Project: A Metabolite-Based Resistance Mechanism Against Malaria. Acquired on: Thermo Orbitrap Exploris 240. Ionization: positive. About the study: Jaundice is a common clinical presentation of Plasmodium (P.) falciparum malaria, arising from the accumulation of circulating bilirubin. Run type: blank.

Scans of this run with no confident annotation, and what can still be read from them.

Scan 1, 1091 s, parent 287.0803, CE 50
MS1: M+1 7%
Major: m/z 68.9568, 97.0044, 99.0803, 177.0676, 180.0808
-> Ion formula probably C9H21O6P2+. A better scan would help confirm this. (p = 0.81).
Peak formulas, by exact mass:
97.0044 CH6O3P+
99.0803 C6H11O+
177.0676 C7H14O3P+

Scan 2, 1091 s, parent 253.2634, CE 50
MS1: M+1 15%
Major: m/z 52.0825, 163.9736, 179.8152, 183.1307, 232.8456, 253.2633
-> Ion formula probably C16H33N2+. A better scan would help confirm this. Some main peaks are unassigned, so the spectrum may be mixed.

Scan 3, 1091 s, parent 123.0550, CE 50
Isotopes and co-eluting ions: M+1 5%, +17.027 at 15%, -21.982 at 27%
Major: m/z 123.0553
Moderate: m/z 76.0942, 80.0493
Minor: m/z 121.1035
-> Ion C6H7N2O+, likely [M+H]+ of C6H6N2O; structure open. (p = 0.75).
Structure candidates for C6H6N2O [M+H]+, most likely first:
Nicotinamide, NC(=O)c1cccnc1, p=0.32
Isonicotinamide, NC(=O)c1ccncc1, p=0.08
4H-pyrrolo[1,2-e][1,2,5]oxadiazine, C1=NOc2cccn2C1, p=0.05
something else, p=0.55
Peak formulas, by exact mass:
80.0493 C5H6N+
123.0553 C6H7N2O+ precursor

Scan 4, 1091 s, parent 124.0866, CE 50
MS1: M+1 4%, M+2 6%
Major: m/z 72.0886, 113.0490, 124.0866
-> Ion formula probably C6H10N3+. A better scan would help confirm this.

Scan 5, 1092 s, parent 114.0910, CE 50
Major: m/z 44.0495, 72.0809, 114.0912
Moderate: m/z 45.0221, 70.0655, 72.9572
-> Ion C6H12NO+, likely [M+H]+ of C6H11NO; structure open. (p = 0.88) The spectrum may be mixed.
Peak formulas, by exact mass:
44.0495 C2H6N+
70.0655 C4H8N+
72.0809 C4H10N+
114.0912 C6H12NO+ precursor

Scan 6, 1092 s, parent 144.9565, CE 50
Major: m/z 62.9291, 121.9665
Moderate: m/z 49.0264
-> Likely inorganic or metal-containing ion. (p = 0.80) The spectrum may be mixed.

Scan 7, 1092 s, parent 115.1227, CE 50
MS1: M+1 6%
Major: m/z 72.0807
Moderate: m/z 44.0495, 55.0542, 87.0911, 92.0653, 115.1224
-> Ion C6H15N2+, likely [M+H]+ of C6H14N2; structure open. (p = 0.74).
Structure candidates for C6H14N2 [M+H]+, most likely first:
2,4,5-trimethylimidazolidine, CC1NC(C)C(C)N1, p=0.05
2-methyl-1,3-diazepane, CC1NCCCCN1, p=0.04
N'-ethenylbutane-1,4-diamine, C=CNCCCCN, p=0.04
2-(aziridin-1-yl)-2-methylpropan-1-amine, CC(C)(CN)N1CC1, p=0.03
something else, p=0.84
Peak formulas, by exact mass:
44.0495 C2H6N+
55.0542 C4H7+
72.0807 C4H10N+
87.0911 C4H11N2+
115.1224 C6H15N2+ precursor

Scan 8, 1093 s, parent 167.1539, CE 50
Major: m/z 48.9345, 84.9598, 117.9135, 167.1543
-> Ion formula probably C10H19N2+. A better scan would help confirm this. Some main peaks are unassigned, so the spectrum may be mixed. The spectrum may be mixed.

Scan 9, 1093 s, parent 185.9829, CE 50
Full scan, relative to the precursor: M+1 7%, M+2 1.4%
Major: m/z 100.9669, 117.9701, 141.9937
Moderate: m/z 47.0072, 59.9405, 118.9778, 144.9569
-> Likely inorganic or metal-containing ion. (p = 0.80)

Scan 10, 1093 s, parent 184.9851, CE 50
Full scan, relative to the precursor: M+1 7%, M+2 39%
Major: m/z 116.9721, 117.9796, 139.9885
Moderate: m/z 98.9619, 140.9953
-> Likely inorganic or metal-containing ion. (p = 0.80)

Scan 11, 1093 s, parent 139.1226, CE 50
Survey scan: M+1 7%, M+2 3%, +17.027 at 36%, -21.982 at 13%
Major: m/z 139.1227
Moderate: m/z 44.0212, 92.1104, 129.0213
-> Composition C8H15N2+; not identified further. A better scan would help confirm this.

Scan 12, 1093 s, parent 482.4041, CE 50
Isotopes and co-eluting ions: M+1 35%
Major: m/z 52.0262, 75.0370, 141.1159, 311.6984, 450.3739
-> Ion formula probably C25H56NO7+. A better scan would help confirm this. Some main peaks are unassigned, so the spectrum may be mixed.

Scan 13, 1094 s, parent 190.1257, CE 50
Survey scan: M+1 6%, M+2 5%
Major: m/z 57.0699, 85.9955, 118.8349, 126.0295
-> Ion formula probably C9H20NOS+. Some main peaks are unassigned, so the spectrum may be mixed.

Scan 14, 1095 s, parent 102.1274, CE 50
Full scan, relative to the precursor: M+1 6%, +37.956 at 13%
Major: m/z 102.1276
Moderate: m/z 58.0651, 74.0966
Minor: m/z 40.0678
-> Ion C6H16N+, likely [M+H]+ of C6H15N; structure open. Likely class: Organonitrogen compounds. (p = 0.71).
Structure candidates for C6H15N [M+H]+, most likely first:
Triethylamine, CCN(CC)CC, p=0.30
hexylamine, CCCCCCN, p=0.14
something else, p=0.56
Peak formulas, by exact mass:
58.0651 C3H8N+
74.0966 C4H12N+
102.1276 C6H16N+ precursor

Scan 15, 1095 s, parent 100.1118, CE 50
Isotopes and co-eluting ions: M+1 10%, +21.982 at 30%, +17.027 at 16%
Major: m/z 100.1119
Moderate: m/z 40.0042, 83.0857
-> Composition C6H14N+; not identified further. A better scan would help confirm this. (p = 0.98).
Peak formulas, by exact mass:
83.0857 C6H11+
100.1119 C6H14N+ precursor

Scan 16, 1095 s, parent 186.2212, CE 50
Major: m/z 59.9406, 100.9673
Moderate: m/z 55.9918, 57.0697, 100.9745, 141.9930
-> Ion formula probably C12H28N+. Some main peaks are unassigned, so the spectrum may be mixed. The spectrum may be mixed.

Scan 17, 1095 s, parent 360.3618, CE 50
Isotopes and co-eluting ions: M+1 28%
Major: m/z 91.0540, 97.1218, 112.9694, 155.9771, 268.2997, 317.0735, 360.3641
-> Tentatively Cetalkonium, CCCCCCCCCCCCCCCC[N+](C)(C)Cc1ccccc1 or a related isomer (C25H46N, [M]+).

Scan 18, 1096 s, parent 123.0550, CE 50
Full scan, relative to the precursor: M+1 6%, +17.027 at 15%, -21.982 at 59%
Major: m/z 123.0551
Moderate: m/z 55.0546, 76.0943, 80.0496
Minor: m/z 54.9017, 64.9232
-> Ion C6H7N2O+, likely [M+H]+ of C6H6N2O; structure open. (p = 0.73).
Structure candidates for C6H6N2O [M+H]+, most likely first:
Nicotinamide, NC(=O)c1cccnc1, p=0.26
4H-pyrrolo[1,2-e][1,2,5]oxadiazine, C1=NOc2cccn2C1, p=0.07
Isonicotinamide, NC(=O)c1ccncc1, p=0.06
something else, p=0.61
Peak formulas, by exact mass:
55.0546 C4H7+
80.0496 C5H6N+
123.0551 C6H7N2O+ precursor

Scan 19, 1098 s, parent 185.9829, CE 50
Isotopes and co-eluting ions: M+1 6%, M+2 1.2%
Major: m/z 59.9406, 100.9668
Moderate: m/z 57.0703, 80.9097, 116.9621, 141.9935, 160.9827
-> Likely inorganic or metal-containing ion. (p = 0.80)
